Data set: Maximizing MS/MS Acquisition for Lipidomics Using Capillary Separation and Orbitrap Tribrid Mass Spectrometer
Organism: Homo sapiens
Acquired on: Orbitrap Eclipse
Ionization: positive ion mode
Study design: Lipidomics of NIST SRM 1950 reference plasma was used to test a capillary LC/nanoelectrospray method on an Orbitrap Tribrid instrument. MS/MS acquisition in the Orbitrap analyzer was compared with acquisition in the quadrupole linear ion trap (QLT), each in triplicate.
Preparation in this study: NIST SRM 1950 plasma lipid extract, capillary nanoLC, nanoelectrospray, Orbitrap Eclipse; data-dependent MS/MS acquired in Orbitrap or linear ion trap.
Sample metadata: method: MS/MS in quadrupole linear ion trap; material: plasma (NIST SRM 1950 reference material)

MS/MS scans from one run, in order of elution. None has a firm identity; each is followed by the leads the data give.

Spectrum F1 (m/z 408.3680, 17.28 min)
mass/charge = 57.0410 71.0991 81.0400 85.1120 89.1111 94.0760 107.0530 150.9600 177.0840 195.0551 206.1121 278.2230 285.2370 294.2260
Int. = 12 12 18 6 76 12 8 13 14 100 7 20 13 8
Composition C22H50NO5+; not identified further. A better scan would help confirm this. Much of the strong signal is not assigned to this ion.

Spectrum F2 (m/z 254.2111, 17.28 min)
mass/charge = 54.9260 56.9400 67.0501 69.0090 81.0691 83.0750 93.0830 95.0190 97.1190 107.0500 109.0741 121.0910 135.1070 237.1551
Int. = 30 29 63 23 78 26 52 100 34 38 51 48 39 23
Unknown.

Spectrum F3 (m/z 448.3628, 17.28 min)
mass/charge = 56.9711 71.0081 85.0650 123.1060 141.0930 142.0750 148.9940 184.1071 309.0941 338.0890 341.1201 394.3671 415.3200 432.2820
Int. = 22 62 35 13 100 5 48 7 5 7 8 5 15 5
Composition C24H50NO6+; not identified further. A better scan would help confirm this. Much of the strong signal is not assigned to this ion.

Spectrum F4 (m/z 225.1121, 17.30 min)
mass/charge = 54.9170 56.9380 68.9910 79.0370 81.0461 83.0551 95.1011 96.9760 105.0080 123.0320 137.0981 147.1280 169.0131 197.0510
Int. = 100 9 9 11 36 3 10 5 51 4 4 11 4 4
Composition C12H17O4+; not identified further. A better scan would help confirm this. Much of the strong signal is not assigned to this ion.

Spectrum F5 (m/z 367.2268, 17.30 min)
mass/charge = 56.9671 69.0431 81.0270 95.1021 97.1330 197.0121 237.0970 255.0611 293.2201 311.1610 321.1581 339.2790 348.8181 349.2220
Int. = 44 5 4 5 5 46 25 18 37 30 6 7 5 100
Best ion formula, uncertain: C24H31O3+. Much of the strong signal is not assigned to this ion.

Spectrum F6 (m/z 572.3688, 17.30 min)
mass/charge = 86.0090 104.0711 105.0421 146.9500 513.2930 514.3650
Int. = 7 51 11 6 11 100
Ion C28H56NNaO7P+, likely [M+Na]+ of C28H56NO7P; structure open. Class: Glycerophospholipids. A better scan would help confirm this. Estimated probability 0.92.
Peak assignments: 104.0711 C4H10NO2+; 513.2930 C25H47NaO7P+ loss of C3H9N; 514.3650 C28H53NO5P+ loss of H3NaO2

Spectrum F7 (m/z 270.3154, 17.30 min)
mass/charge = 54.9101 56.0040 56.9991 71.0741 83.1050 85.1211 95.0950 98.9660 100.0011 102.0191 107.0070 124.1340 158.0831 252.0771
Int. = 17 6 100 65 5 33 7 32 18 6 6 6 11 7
Best ion formula, uncertain: C18H40N+.

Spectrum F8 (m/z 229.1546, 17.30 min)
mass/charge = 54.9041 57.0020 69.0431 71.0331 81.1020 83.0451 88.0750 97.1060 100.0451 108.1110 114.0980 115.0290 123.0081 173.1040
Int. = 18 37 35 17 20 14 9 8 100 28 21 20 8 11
Best ion formula, uncertain: C11H21N2O3+. A better scan would help confirm this. Much of the strong signal is not assigned to this ion.

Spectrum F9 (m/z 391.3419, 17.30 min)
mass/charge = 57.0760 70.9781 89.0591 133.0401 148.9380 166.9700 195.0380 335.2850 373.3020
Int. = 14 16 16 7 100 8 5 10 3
Best ion formula, uncertain: C22H47O5+. A better scan would help confirm this. Much of the strong signal is not assigned to this ion.

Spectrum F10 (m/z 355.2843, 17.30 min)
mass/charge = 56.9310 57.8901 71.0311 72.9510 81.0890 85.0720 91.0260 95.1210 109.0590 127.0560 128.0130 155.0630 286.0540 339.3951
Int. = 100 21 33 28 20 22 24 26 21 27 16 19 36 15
Composition C21H39O4+; not identified further. A better scan would help confirm this. Much of the strong signal is not assigned to this ion.

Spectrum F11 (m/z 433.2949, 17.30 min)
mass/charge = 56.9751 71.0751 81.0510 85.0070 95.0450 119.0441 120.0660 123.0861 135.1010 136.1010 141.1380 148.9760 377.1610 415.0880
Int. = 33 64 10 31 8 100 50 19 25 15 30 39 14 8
Best ion formula, uncertain: C26H41O5+. Another ion of the same compound would help confirm this. Much of the strong signal is not assigned to this ion.

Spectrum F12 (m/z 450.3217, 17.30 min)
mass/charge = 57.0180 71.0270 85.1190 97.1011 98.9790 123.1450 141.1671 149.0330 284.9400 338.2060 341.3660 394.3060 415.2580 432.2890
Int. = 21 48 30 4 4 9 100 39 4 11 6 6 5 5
Best ion formula, uncertain: C26H44NO5+. A better scan would help confirm this.

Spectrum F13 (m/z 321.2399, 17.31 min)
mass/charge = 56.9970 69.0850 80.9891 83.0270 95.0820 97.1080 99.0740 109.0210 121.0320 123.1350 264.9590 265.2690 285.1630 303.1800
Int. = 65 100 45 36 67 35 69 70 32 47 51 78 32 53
Unknown.

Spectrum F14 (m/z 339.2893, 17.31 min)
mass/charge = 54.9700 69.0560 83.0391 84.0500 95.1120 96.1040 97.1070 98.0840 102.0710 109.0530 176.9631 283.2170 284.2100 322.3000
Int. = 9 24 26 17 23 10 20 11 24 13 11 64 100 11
Composition C21H39O3+; not identified further. A better scan would help confirm this. Much of the strong signal is not assigned to this ion.

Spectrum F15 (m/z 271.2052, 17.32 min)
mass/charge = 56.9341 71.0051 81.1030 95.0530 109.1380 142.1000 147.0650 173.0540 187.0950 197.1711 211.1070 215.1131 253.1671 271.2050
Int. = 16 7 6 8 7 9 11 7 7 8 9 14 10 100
Not annotated.

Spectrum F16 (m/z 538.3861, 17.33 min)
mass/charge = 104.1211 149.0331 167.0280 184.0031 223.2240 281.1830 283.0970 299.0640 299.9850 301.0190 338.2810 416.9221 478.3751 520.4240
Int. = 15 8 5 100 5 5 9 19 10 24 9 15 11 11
Ranked ion formulas (unconfirmed): C27H57NO7P+ 0.10.

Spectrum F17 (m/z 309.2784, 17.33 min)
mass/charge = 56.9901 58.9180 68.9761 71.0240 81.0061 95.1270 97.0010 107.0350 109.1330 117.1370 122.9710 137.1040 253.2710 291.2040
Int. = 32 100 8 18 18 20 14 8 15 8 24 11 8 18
Unknown.

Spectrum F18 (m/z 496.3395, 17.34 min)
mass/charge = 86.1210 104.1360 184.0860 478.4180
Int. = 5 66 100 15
Best ion formula, uncertain: C24H51NO7P+. Estimated probability 0.65.

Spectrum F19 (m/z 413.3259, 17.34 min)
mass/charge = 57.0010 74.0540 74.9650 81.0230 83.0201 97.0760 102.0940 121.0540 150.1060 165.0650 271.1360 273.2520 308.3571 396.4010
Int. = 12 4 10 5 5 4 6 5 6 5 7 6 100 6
Composition C24H45O5+; not identified further. A better scan would help confirm this. Much of the strong signal is not assigned to this ion.

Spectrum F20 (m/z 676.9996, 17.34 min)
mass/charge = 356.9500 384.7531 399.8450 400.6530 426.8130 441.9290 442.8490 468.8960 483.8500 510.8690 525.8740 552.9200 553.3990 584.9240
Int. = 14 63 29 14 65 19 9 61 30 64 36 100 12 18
Reads as inorganic or metal-containing ion. Estimated probability 0.65.

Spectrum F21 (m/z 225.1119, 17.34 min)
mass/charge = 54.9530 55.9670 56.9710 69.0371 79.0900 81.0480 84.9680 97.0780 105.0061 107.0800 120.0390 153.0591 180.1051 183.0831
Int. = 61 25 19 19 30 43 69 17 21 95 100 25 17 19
Composition C12H17O4+; not identified further. A better scan would help confirm this. Much of the strong signal is not assigned to this ion.

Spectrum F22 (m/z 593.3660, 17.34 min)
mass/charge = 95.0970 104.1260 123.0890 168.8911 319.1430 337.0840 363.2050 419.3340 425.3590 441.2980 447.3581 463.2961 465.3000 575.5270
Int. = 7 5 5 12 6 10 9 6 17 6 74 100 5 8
Best ion formula, uncertain: C31H54NaO9+. A better scan would help confirm this.

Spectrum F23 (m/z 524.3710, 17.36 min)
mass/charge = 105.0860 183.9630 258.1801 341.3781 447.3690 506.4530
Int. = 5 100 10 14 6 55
Composition C26H55NO7P+; not identified further.

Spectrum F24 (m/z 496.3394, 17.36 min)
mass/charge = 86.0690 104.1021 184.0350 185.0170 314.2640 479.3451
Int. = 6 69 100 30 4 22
Composition C24H51NO7P+; not identified further. Much of the strong signal is not assigned to this ion.

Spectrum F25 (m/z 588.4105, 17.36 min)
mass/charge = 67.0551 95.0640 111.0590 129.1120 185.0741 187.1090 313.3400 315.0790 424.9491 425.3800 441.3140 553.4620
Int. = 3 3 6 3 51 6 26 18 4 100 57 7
Best ion formula, uncertain: C31H58NO9+. Another ion of the same compound would help confirm this. Much of the strong signal is not assigned to this ion.

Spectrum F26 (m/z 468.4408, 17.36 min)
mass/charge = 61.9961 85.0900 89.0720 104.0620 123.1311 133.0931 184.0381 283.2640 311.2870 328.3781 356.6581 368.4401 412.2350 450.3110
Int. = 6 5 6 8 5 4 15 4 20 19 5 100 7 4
Best ion formula, uncertain: C29H58NO3+. A better scan would help confirm this.

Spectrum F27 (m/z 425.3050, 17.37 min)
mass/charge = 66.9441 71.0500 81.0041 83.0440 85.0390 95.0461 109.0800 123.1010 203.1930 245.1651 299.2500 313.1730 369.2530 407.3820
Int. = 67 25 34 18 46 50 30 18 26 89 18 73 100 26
Unassigned.

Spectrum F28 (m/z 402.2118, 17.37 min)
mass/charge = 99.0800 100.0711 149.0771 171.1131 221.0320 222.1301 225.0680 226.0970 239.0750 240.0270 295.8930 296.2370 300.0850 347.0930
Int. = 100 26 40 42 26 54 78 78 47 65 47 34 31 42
Reads as siloxane background ion. A better scan would help confirm this. Estimated probability 0.93.

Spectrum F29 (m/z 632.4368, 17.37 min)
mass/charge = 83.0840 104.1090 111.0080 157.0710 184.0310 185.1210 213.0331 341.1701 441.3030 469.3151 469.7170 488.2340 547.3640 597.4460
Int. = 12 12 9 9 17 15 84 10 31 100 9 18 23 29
Best ion formula, uncertain: C33H62NO10+. Estimated probability 0.57.
Peak assignments: 111.0080 C5H3O3+; 441.3030 C21H45O9+; 469.3151 C26H45O7+
